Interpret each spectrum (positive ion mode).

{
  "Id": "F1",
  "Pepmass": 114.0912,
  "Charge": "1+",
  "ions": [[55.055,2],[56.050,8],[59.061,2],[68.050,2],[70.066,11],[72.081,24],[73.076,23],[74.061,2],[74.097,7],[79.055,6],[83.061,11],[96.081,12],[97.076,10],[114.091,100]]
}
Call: C6H12NO+; most likely C6H11NO as [M+H]+. No structure assigned. Observed at 7.2 min.
Annotated peaks: 55.055: C4H7+; 56.050: C3H6N+; 68.050: C4H6N+; 70.066: C4H8N+; 72.081: C4H10N+; 74.061: C3H8NO+; 79.055: C6H7+; 96.081: C6H10N+; 114.091: C6H12NO+ precursor

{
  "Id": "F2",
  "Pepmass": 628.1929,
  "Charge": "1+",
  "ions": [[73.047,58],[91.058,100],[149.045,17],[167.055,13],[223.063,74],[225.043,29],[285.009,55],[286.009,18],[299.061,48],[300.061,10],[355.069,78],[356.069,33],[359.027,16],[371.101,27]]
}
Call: Reads as siloxane background ion. Observed at 7.3 min.

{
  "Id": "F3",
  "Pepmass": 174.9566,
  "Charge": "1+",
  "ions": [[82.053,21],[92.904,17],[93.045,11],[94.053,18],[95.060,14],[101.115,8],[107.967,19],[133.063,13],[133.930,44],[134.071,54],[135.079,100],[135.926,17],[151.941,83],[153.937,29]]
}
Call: Reads as inorganic or metal-containing ion. A better scan would help confirm this. Observed at 7.2 min.

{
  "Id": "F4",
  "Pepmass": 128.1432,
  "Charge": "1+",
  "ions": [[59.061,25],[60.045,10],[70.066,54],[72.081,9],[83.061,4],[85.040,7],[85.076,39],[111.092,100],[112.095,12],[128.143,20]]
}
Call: C8H18N+; most likely C8H17N as [M+H]+. No structure assigned. Much of the strong signal is not assigned to this ion. Observed at 7.3 min.

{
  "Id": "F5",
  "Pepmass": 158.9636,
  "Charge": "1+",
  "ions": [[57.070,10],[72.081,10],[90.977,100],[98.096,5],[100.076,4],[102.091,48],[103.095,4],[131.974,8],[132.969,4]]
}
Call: Reads as inorganic or metal-containing ion. Observed at 7.2 min.

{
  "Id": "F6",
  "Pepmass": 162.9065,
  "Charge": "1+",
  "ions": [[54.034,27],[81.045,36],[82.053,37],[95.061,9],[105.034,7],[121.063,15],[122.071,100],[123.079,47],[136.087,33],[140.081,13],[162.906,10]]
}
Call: Unknown. Observed at 7.2 min.

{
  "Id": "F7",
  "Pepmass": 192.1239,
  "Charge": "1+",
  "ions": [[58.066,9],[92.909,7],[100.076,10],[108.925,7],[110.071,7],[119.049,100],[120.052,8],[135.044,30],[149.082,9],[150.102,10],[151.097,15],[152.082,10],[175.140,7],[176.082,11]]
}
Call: Ion formula probably C9H14N5+. A better scan would help confirm this. Observed at 7.2 min.

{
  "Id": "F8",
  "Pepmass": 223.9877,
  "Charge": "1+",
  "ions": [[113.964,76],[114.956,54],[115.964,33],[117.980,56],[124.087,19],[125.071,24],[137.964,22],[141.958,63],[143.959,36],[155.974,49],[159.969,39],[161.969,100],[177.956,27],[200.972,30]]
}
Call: Reads as inorganic or metal-containing ion. Observed at 7.2 min.

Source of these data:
Source: Homo sapiens
MS platform: Q Exactive
Material: blood plasma
Title: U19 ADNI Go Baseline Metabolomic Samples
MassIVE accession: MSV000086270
